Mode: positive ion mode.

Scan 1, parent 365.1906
strong (>30%): 281.1482 [C14H21N2O4+ (CH8O4 lost)] 186.1122 [C9H16NO3+] 188.0885 122.0591 [C7H8NO+] 329.1695 [C15H25N2O6+ (2 H2O lost)] 142.1219 [C8H16NO+]
medium (5-30%): 235.1450 [C13H19N2O2+] 170.0805 [C8H12NO3+] 130.0492 [C5H8NO3+] 154.0858 [C8H12NO2+] 152.0715 [C8H10NO2+] 208.0591 203.1379 [C9H19N2O3+] 282.1525 120.0806 [C8H10N+] 132.0993 187.1151 210.1119 283.1665 [C14H23N2O4+ (CH6O4 lost)] 97.0285 [C5H5O2+] 136.0759 [C8H10NO+] 127.0390 [C6H7O3+] 311.1559 215.1385 [C10H19N2O3+] 330.1735 194.0796 [C10H12NO3+] 206.0813 126.0538 [C6H8NO2+]
Result: Likely formula C15H28N2O8 ([M+H]+, ion C15H29N2O8+). It comes off at 0.7 min.
Chance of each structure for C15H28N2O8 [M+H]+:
- 8% CC(C)CC(NC(=O)C(C)NCC(=O)C(O)C(O)C(O)CO)C(=O)O (in silico)
- 4% CC(C)CC(NC(=O)C(C)NC(C=O)C(O)C(O)C(O)CO)C(=O)O (in silico)
- 88% not listed

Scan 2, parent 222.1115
strong (>30%): 134.0595 [C8H8NO+ (C4H8O2 lost)] 158.0956 [C11H12N+ (CH2O2 + H2O lost)] 119.0726
medium (5-30%): 176.1062 [C11H14NO+ (CH2O2 lost)] 106.0654 [C7H8N+] 118.0642 [C8H8N+] 180.0652 [C9H10NO3+ (C3H6 lost)] 143.0734 135.0629 204.0758 91.0539 [C7H7+ benzyl/tropylium] 120.0793 [C8H10N+ phenylalanine immonium] 222.1100 [precursor]
weak (<5%): 207.0631 152.0705 [C8H10NO2+ (C4H6O lost)] 177.1108 103.0529 [C8H7+] 129.0673 132.0805 130.0631 111.0434
Result: [M+H]+ of C12H15NO3, probably 2-(2-oxopropylamino)-3-phenylpropanoic acid, CC(=O)CNC(Cc1ccccc1)C(=O)O. It comes off at 0.8 min.
Chance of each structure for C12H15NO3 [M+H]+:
- 71% 2-(2-oxopropylamino)-3-phenylpropanoic acid, CC(=O)CNC(Cc1ccccc1)C(=O)O
- 29% not listed

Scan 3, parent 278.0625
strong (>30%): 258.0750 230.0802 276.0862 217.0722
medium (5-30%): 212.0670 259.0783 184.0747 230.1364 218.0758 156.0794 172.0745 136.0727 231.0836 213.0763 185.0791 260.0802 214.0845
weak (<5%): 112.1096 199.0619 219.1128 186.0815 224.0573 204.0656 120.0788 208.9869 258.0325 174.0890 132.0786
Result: Tentative composition C11H13NNaO6+. Another ion of the same compound would help confirm this. Much of the strong signal is not assigned to this ion. It comes off at 1.0 min.

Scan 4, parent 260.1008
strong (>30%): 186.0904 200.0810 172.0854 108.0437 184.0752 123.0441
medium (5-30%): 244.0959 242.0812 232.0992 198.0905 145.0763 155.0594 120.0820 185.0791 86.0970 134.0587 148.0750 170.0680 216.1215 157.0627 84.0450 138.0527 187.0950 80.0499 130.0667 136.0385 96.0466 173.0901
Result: Losses from the precursor: C2H4O2 to 200.0810. Tentative formulas, best first: C13H14N3O3+ (82% of fragment height). Top candidate: [M+H]+ of C13H13N3O3. Under C13H14N3O3+: peaks explained: 200.0810 C11H10N3O+, 186.0904 C12H12NO+, 184.0752 C12H10NO+, 172.0854 C10H10N3+, 155.0594 C10H7N2+, 148.0750 C9H10NO+, 145.0763 C9H9N2+, 138.0527 C7H8NO2+, 136.0385 C7H6NO2+, 134.0587 C8H8NO+, 123.0441 C7H7O2+, 120.0820 C8H10N+, 108.0437 C6H6NO+, 84.0450 C4H6NO+, 80.0499 C5H6N+. It comes off at 0.7 min.

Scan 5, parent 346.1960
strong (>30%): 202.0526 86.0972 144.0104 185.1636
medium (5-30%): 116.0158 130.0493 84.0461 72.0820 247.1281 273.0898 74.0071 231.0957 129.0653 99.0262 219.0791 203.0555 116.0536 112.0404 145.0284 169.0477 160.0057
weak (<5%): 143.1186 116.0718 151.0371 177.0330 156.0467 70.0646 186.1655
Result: Fragments with one fitting formula: 112.0404 C5H6NO2+, 86.0972 C5H12N+, 72.0820 C4H10N+. Commonly read as 86.0972 (leucine or isoleucine immonium), though other structures fit. It comes off at 0.8 min.

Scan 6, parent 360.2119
strong (>30%): 86.0969 [C5H12N+] 185.1642 [C10H21N2O+] 134.0954 [C9H12N+] 148.0595 [C5H10NO4+]
medium (5-30%): 247.1272 [C10H19N2O5+] 191.1172 [C11H15N2O+] 72.0816 [C4H10N+] 130.0483 [C5H8NO3+] 305.1480 323.1602 213.1591 [C11H21N2O2+] 261.1446 [C11H21N2O5+ (C5H9NO lost)] 186.1677 150.0918 [C9H12NO+] 216.1204 [C10H18NO4+] 84.0821 [C5H10N+] 257.1262 [C15H17N2O2+] 161.1073 [C10H13N2+] 87.1001
weak (<5%): 198.1098 [C10H16NO3+] 162.0883 102.0546 84.0445 159.1125 135.0975 324.1631 149.0656 132.0813
Result: Likely formula C16H29N3O6 ([M+H]+, ion C16H30N3O6+). This scan alone may not settle the call. It comes off at 0.8 min.

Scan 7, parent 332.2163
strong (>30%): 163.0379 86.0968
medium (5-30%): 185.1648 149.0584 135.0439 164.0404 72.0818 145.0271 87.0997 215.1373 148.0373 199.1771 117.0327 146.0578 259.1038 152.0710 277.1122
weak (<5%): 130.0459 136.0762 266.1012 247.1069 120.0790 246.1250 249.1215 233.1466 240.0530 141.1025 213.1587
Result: Fragments with one fitting formula: 86.0968 C5H12N+, 72.0818 C4H10N+. Commonly read as 86.0968 (leucine or isoleucine immonium), though other structures fit. It comes off at 1.0 min.

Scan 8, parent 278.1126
strong (>30%): 172.0858 [C10H10N3+] 200.0808 [C11H10N3O+ (C2H6O3 lost)] 145.0757 [C9H9N2+]
medium (5-30%): 232.1061 [C12H14N3O2+ (CH2O2 lost)] 155.0591 [C10H7N2+] 157.0618 136.0749 [C8H10NO+] 171.0775 173.0884 165.0538 [C9H9O3+] 201.0845 118.0655 [C8H8N+] 228.0746 [C12H10N3O2+ (CH6O2 lost)] 170.0701 [C10H8N3+] 182.0778 260.0983 72.0821 [C4H10N+] 123.0438 [C7H7O2+] 133.0398 [C7H5N2O+] 158.0669 146.0804 132.0688
weak (<5%): 119.0520 131.0577 111.0526 138.0523 147.0424 [C9H7O2+] 123.0794
Result: Likely formula C13H15N3O4 ([M+H]+, ion C13H16N3O4+). It comes off at 0.7 min.

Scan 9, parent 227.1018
strong (>30%): 180.0656 [C9H10NO3+ (CH5NO lost)] 152.0700 [C8H10NO2+ (C2H5NO2 lost)] 84.0818 [C5H10N+] 110.0607 [C6H8NO+]
medium (5-30%): 134.0595 [C8H8NO+ (C2H7NO3 lost)] 138.0541 [C7H8NO2+ (C3H7NO2 lost)] 84.0456 [C4H6NO+] 124.0740 [C7H10NO+] 208.0588 161.1080 146.0938 116.0700 [C5H10NO2+] 181.0674 162.0531 [C9H8NO2+ (CH7NO2 lost)] 198.0752 [C9H12NO4+ (CH3N lost)] 82.0650 [C5H8N+] 114.0541 [C5H8NO2+] 85.0859 106.0660 [C7H8N+] 184.0592 [C8H10NO4+ (C2H5N lost)] 96.0805 [C6H10N+] 126.0559 [C6H8NO2+] 70.0670 181.0944 [C9H13N2O2+ (CH2O2 lost)] 135.0439 [C8H7O2+ (C2H8N2O2 lost)] 140.0306 108.0455 [C6H6NO+] 164.0730
Result: Likely formula C10H14N2O4 ([M+H]+, ion C10H15N2O4+). It comes off at 0.7 min.
Chance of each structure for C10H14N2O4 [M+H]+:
- 25% PyroGlu-Pro, O=C1CCC(C(=O)N2CCCC2C(=O)O)N1
- 75% not listed

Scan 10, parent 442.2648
strong (>30%): 230.1120 [C9H16N3O4+]
medium (5-30%): 213.0860 [C9H13N2O4+] 266.1847 [C14H24N3O2+] 231.1160 284.1944 185.1628 [C10H21N2O+] 86.0972 [C5H12N+] 133.0592 [C4H9N2O3+] 70.0666 [C4H8N+] 213.1219 [C10H17N2O3+] 248.1745 [C14H22N3O+] 142.0965 [C6H12N3O+] 125.0711 [C6H9N2O+]
weak (<5%): 124.0856 [C6H10N3+] 147.0755 [C5H11N2O3+] 197.1261 246.1439 200.0669 171.1497 166.0840
Result: Likely formula C20H35N5O6 ([M+H]+, ion C20H36N5O6+). This scan alone may not settle the call. It comes off at 1.0 min.

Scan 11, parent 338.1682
strong (>30%): 84.0450 [C4H6NO+] 258.1556 286.1507 130.0488 [C5H8NO3+] 336.1545 258.0963 254.1004 [C12H16NO5+ (C4H8N2 lost)] 241.1278 148.0569 336.1176 261.1234 [C14H17N2O3+ (C2H7NO2 lost)] 120.0808 [C8H10N+] 279.1327 [C14H19N2O4+ (C2H5NO lost)] 144.0620 86.0975 [C5H12N+] 162.0555 [C9H8NO2+] 102.0544 [C4H8NO2+] 199.1066 [C9H15N2O3+] 136.0755 [C8H10NO+] 318.1174 110.0716 [C5H8N3+] 112.0849 [C5H10N3+] 126.0558 [C6H8NO2+] 319.1326 205.0976 [C11H13N2O2+] 338.1640 134.0599 [C8H8NO+] 253.1204
Result: Tentative composition C16H24N3O5+. The call may need more than this one scan. It comes off at 0.7 min.

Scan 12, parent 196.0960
strong (>30%): 96.0444 [C5H6NO+] 134.0961 [C9H12N+ (CH2O3 lost)]
medium (5-30%): 196.0939 [precursor] 161.1066 136.0753 [C8H10NO+ (C2H4O2 lost)] 119.0714 [C5H11O3+ (C5H3N lost)] 132.0794 [C9H10N+ (CH2O2 + H2O lost)]
weak (<5%): 137.0600 [C8H9O2+ (C2H5NO lost)] 119.0471 135.0982 106.0657 150.0573 117.0690 105.0320 118.0626
Result: Tentative composition C10H14NO3+. It comes off at 0.7 min.
Chance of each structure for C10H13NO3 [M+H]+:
- 7% CN1C(=O)C2C3CC(C4OC34)C2C1O
- 4% CN1C(=O)C2C3C=CC(C)(O3)C2C1O
- 89% not listed

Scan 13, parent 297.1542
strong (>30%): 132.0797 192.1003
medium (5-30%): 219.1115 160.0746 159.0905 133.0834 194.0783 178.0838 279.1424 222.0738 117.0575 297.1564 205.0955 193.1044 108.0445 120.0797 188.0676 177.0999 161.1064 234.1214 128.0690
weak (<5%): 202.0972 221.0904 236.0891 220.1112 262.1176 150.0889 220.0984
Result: Tentative formulas, best first: C13H21N4O4+ (100% of fragment height). Top candidate: [M+H]+ of C13H20N4O4. Under C13H21N4O4+: assigned ions: 279.1424 C13H19N4O3+, 234.1214 C12H16N3O2+, 222.0738 C11H12NO4+, 221.0904 C11H13N2O3+, 219.1115 C12H15N2O2+, 205.0955 C11H13N2O2+, 202.0972 C11H12N3O+, 192.1003 C11H14NO2+, 177.0999 C10H13N2O+, 161.1064 C10H13N2+, 160.0746 C10H10NO+, 159.0905 C10H11N2+, 132.0797 C9H10N+, 128.0690 C6H10NO2+, 120.0797 C8H10N+, 108.0445 C6H6NO+. It comes off at 0.9 min.

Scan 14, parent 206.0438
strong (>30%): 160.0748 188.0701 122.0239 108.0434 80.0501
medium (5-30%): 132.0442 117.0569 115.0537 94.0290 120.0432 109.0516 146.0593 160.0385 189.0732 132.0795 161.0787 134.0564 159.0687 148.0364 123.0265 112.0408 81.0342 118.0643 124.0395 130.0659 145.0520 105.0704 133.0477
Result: Likely formula C10H7NO4 ([M+H]+, ion C10H8NO4+). It comes off at 0.7 min.

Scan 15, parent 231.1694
strong (>30%): 70.0659 [C4H8N+] 86.0968 [C5H12N+] 116.0695 [C5H10NO2+]
medium (5-30%): 229.1511 71.0689 72.0826 194.0808 170.0816
weak (<5%): 81.0341 [C5H5O+] 117.0738
Result: [M+H]+ of C11H22N2O3; a weak lead is H-Ile-Val-OH, CCC(C)C(N)C(=O)NC(C(=O)O)C(C)C or something close to it. Likely class: Carboxylic acids and derivatives. It comes off at 0.8 min.
Chance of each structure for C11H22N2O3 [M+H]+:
- 11% H-Ile-Val-OH, CCC(C)C(N)C(=O)NC(C(=O)O)C(C)C
- 9% Leucylvaline, CC(C)CC(N)C(=O)NC(C(=O)O)C(C)C
- 80% not listed

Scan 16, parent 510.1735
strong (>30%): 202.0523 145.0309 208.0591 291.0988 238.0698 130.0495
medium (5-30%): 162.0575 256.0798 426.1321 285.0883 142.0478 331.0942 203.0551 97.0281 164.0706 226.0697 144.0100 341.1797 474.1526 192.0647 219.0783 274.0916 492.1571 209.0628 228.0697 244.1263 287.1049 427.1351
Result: Probably not a sample metabolite as such: calcium adduct ion, CaC18H34N2O12+. It comes off at 0.9 min.

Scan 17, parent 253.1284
strong (>30%): 120.0806 [C8H10N+] 166.0855 [C9H12NO2+ (C2H5N3O lost)] 122.0958 [C8H12N+] 108.0448 [C6H6NO+]
medium (5-30%): 80.0498 [C5H6N+] 124.0390 [C6H6NO2+] 165.1014 [C9H13N2O+ (C2H4N2O2 lost)] 150.0908 [C9H12NO+] 253.1281 [precursor] 148.0748 [C9H10NO+] 132.0798 [C9H10N+] 147.0903 [C9H11N2+] 181.1439 [C9H17N4+ (C2O3 lost)] 191.0810 [C10H11N2O2+ (CH6N2O lost)] 105.0451 [C6H5N2+] 96.0445 [C5H6NO+] 208.1070 [C10H14N3O2+ (CH3NO lost)] 167.0876 70.0667 94.0654 [C6H8N+] 194.0791 [C10H12NO3+ (CH5N3 lost)] 164.1169 [C9H14N3+ (C2H3NO3 lost)] 121.0844 114.1033 193.0958 [C10H13N2O2+ (CH4N2O lost)] 123.1001 145.0757 [C9H9N2+] 72.0818 [C4H10N+]
Result: Likely formula C11H16N4O3 ([M+H]+, ion C11H17N4O3+). It comes off at 0.7 min.

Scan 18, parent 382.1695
strong (>30%): 220.1171 [C9H18NO5+] 202.1062 [C9H16NO4+]
medium (5-30%): 184.0949 [C9H14NO3+] 90.0555 [C3H8NO2+] 136.0751 [C8H10NO+] 116.0335 [C4H6NO3+] 124.0756 [C7H10NO+] 221.1199 120.0809 [C8H10N+] 142.0869 [C7H12NO2+] 98.0243 [C4H4NO2+] 264.1200 [C14H18NO4+]
weak (<5%): 203.1099 301.1189 160.0968 [C7H14NO3+] 249.1590 103.0751 185.0991 198.0926
Result: [M+H]+ of C15H27NO10; a weak lead is CC(C)(COC1OC(CO)C(O)C(O)C1O)C(O)C(=O)NCCC(=O)O or something close to it. Likely class: Fatty Acyls. It comes off at 0.8 min.
Chance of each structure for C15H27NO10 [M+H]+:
- 23% CC(C)(COC1OC(CO)C(O)C(O)C1O)C(O)C(=O)NCCC(=O)O
- 77% not listed

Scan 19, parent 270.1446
strong (>30%): 110.0708 [C5H8N3+]
medium (5-30%): 156.0768 [C6H10N3O2+] 136.0621 116.0712 [C5H10NO2+] 84.0807 [C5H10N+] 177.0496 70.0659 [C4H8N+] 155.0919 200.0359 93.0447 [C5H5N2+] 166.0613 [C7H8N3O2+] 84.0441 [C4H6NO+] 138.0583 154.0269 111.0727 137.0694 [C7H9N2O+] 207.0959 249.1356
weak (<5%): 231.1276 130.0483 [C5H8NO3+] 127.0393 [C6H7O3+] 153.0531 [C8H9O3+] 235.0589 193.0471 175.1187 135.0423 [C8H7O2+] 226.0785 [C9H12N3O4+ (C3H8 lost)] 132.0775
Result: Tentative composition C12H20N3O4+. This scan alone may not settle the call. It comes off at 0.7 min.

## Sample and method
Source given for the study: food metagenome
MS platform: maXis
Preparation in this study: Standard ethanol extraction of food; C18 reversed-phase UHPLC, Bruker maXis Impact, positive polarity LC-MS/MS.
Material: Peanut_butter
Extract: ethanol
Method: C18 RP-UHPLC, maXis Impact, positive LC-MS/MS
Dataset: GFOP - Food - Plate13 complex
